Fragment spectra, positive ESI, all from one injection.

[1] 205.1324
strong (>30%): 178.1189 [C9H17NNaO+ loss of HCN] 205.1311 [C10H18N2NaO+ (precursor)]
medium (5-30%): 110.9779 123.0104 136.9888 152.9498 161.9528 196.1255
weak (<5%): 179.1223
-> Best ion formula, uncertain: C10H18N2NaO+. This scan alone may not settle the call. Confidence 0.89. Retention time: 3.7 min.

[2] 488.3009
strong (>30%): 488.2969 [C26H43NNaO6+ (precursor)]
medium (5-30%): 412.2849 413.2691 470.2881 [C26H41NNaO5+ loss of H2O] 471.2834 485.2875 485.7906 486.2860
weak (<5%): 145.1047 181.0840 205.0818 [C10H14NaO3+] 227.1413 261.1059 295.2109 [C14H31O6+ loss of C12H12NNa] 337.2462 338.2332 430.2947 431.2927 452.2709 467.3360 477.2907
-> Tentatively glycocholic acid, CC(CCC(=O)NCC(=O)O)C1CCC2C3C(O)CC4CC(O)CCC4(C)C3CC(O)C12C or a related isomer (C26H43NO6, [M+Na]+). This scan alone may not settle the call. Confidence 0.54. Retention time: 4.0 min.

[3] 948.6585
strong (>30%): 412.2854 488.2981
medium (5-30%): 158.0838 161.1337 [C12H17+] 337.2552 338.2465 365.9273 413.2910 430.2977 [C26H40NO4+] 431.3043 448.3073 466.3179 483.3500 485.2303 489.2985 502.3058 504.2611 505.2698 506.2560 510.2717 718.4523 931.6326 [C52H87N2O12+ loss of NH3] 932.6054 948.6450 [C52H90N3O12+ (precursor)]
-> Best ion formula, uncertain: C52H90N3O12+. This ion alone may not settle the call. Confidence 0.64. Retention time: 4.1 min.

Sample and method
Organism or sample type: Cyanobacteria
Mass spectrometer: maXis
Preparation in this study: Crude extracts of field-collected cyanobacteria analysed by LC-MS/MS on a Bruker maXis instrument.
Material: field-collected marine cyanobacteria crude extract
Method: maXis LC-MS/MS
Title: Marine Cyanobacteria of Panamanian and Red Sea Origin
Keywords: cyanobacteria
MassIVE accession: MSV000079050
